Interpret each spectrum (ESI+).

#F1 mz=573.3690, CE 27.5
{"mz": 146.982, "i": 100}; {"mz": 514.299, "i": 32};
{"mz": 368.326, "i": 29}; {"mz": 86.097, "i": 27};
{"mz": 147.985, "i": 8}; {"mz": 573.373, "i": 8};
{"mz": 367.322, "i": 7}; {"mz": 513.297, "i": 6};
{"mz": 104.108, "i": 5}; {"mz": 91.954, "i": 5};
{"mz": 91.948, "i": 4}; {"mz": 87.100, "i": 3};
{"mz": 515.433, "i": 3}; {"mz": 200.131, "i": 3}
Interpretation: Mass differences fit C3H9N to 514.299. Fragments with one fitting formula: 104.108 C5H14NO+, 86.097 C5H12N+. RT = 233 s

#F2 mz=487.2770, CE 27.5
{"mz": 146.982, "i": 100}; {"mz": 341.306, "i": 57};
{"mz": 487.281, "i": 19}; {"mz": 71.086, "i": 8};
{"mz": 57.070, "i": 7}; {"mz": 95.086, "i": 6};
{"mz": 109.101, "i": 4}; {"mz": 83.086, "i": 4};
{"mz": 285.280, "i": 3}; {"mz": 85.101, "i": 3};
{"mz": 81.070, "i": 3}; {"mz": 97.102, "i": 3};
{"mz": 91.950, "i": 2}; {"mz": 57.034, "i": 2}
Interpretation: C23H45NaO7P+; most likely C23H45O7P as [M+Na]+. No structure assigned. Class: Glycerophospholipids. (p = 0.87). RT = 234 s.
Peak formulas, by exact mass: 57.070 = C4H9+; 71.086 = C5H11+; 95.086 = C7H11+; 109.101 = C8H13+; 146.982 = C2H5NaO4P+; 341.306 = C21H41O3+; 487.281 = C23H45NaO7P+ precursor
Structure candidates for C23H45O7P [M+Na]+, most likely first: CCCCCCCCCCCCCCCCCC(=O)OCC(O)COP1(=O)OCCO1 (in silico) 19%; none of these 81%

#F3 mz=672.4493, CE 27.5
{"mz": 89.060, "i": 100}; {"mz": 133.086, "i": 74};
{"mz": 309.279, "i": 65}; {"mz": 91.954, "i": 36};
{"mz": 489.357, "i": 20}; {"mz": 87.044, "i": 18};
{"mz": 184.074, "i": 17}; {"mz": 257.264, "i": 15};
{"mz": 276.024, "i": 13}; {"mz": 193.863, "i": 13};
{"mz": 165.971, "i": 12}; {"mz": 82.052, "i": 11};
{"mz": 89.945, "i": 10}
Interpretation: Fragments with one fitting formula: 89.060 C4H9O2+, 87.044 C4H7O2+. RT = 222 s

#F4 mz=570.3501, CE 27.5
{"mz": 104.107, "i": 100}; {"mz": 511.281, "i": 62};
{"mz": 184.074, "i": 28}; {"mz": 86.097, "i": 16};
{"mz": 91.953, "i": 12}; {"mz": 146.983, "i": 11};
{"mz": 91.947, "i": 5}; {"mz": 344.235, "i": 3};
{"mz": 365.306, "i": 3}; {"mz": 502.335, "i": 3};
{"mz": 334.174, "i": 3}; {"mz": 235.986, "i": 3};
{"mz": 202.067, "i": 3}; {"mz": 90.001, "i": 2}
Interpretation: C28H54NNaO7P+; most likely C28H54NO7P as [M+Na]+. No structure assigned. Class: Glycerophospholipids. (p = 0.87). RT = 227 s.
Peak formulas, by exact mass: 86.097 = C5H12N+; 104.107 = C5H14NO+; 146.983 = C2H5NaO4P+; 511.281 = C25H45NaO7P+ (C3H9N lost)

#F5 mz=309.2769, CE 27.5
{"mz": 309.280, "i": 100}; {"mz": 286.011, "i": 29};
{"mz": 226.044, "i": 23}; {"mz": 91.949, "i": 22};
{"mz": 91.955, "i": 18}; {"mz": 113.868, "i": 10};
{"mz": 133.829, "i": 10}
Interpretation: Ion formula C20H37O2+; adduct and structure open. This scan alone may not settle the call. RT = 227 s

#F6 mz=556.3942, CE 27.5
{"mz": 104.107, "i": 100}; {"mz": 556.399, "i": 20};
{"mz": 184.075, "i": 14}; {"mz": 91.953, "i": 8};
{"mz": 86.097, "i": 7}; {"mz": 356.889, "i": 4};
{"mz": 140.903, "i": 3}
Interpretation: Fragments with one fitting formula: 104.107 C5H14NO+, 86.097 C5H12N+. Formula candidates: C27H59NO8P+ (72% of fragment height). The spectrum may be mixed. RT = 228 s

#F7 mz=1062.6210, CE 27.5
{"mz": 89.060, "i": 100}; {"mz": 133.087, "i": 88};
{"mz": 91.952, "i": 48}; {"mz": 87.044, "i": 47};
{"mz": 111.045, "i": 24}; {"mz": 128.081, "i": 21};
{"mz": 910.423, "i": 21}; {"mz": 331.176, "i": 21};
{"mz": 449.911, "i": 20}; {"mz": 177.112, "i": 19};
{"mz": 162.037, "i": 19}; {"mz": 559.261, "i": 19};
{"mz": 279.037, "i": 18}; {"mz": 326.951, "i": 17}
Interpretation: Fragments with one fitting formula: 89.060 C4H9O2+, 87.044 C4H7O2+. RT = 225 s

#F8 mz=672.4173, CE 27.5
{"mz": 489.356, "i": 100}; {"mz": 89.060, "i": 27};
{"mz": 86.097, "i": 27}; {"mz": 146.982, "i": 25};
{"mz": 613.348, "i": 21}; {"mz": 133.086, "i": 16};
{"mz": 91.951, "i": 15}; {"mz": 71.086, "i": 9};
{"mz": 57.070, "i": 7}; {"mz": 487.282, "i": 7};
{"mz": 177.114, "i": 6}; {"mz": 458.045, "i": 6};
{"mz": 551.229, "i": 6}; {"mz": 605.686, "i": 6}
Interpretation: Tentatively the lipid PC 25:1;O (C33H64NO9P, [M+Na]+). (p = 0.64). RT = 235 s.
Peak formulas, by exact mass: 57.070 = C4H9+; 71.086 = C5H11+; 86.097 = C5H12N+; 146.982 = C2H5NaO4P+; 613.348 = C30H55NaO9P+ (C3H9N lost)

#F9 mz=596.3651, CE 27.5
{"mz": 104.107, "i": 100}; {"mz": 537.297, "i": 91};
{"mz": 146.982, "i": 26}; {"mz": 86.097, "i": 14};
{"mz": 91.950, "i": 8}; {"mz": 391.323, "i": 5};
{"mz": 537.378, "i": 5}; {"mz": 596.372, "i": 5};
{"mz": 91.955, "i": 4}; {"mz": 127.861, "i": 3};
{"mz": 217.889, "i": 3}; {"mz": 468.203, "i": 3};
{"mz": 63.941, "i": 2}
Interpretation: Tentatively the lipid LPC 22:3 (C30H56NO7P, [M+Na]+). (p = 0.68). RT = 235 s.
Peak formulas, by exact mass: 86.097 = C5H12N+; 104.107 = C5H14NO+; 146.982 = C2H5NaO4P+; 537.297 = C27H47NaO7P+ (C3H9N lost); 596.372 = C30H56NNaO7P+ precursor

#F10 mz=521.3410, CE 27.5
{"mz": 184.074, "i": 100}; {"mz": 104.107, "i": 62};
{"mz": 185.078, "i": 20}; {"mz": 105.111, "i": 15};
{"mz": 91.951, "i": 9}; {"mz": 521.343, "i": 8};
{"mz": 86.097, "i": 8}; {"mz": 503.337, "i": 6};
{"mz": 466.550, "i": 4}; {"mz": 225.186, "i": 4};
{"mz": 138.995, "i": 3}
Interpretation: Tentatively the lipid LPC 18:2 (C26H50NO7P, [M+H]+). What was isolated is the M+1 isotope of that ion. (p = 0.50). RT = 225 s

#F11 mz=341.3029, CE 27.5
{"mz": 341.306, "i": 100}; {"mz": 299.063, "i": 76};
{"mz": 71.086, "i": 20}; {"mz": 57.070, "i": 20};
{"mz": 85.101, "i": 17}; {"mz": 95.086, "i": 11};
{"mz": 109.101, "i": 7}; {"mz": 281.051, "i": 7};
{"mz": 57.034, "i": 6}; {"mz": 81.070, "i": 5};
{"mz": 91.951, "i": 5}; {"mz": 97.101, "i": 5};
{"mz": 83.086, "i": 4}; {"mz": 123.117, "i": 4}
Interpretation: Ion formula C21H41O3+; adduct and structure open. RT = 228 s

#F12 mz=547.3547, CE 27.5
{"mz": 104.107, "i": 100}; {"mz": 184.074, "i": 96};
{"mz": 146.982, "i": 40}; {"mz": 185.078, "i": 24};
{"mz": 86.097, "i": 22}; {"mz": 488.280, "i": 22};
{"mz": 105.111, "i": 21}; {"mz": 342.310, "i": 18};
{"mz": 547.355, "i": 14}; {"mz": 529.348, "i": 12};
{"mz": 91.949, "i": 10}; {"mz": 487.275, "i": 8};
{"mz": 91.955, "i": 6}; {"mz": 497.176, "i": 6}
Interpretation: Ion formula C26H54NNaO7P+; adduct and structure open. Class: Glycerophospholipids. What was isolated is the M+1 isotope of that ion. (p = 0.91). RT = 222 s

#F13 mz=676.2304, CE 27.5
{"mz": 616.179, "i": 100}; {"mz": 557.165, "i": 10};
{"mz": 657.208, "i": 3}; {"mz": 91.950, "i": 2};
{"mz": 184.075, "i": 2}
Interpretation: Formula candidates: C25H42NO20+ (93% of fragment height). RT = 225 s

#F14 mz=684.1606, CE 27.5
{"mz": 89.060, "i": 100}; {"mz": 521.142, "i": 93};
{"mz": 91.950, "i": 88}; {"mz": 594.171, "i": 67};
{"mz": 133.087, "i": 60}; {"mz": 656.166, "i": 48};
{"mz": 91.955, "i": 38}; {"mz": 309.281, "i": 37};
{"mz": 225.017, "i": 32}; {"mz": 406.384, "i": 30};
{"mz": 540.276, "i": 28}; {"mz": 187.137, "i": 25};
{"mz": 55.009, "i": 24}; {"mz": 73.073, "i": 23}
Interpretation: Mass differences fit CO to 656.166. Fragments with one fitting formula: 89.060 C4H9O2+. RT = 226 s

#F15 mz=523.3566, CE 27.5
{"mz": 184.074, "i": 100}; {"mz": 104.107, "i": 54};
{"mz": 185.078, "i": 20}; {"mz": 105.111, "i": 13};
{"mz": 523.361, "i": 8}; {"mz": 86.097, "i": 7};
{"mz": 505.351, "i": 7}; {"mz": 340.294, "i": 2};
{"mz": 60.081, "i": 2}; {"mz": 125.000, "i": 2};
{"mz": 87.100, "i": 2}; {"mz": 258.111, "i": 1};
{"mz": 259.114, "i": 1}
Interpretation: Ion formula C26H53NO7P+; adduct and structure open. Class: Glycerophospholipids. What was isolated is the M+1 isotope of that ion. (p = 0.98). RT = 232 s

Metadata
Sample origin: Mus musculus
Mass spectrometer: Thermo Q Exactive Orbitrap
Material: blood plasma
Treatment: dimethyl fumarate
Medium: linoleic acid-enriched diet
This injection: sample source: Plasma
Data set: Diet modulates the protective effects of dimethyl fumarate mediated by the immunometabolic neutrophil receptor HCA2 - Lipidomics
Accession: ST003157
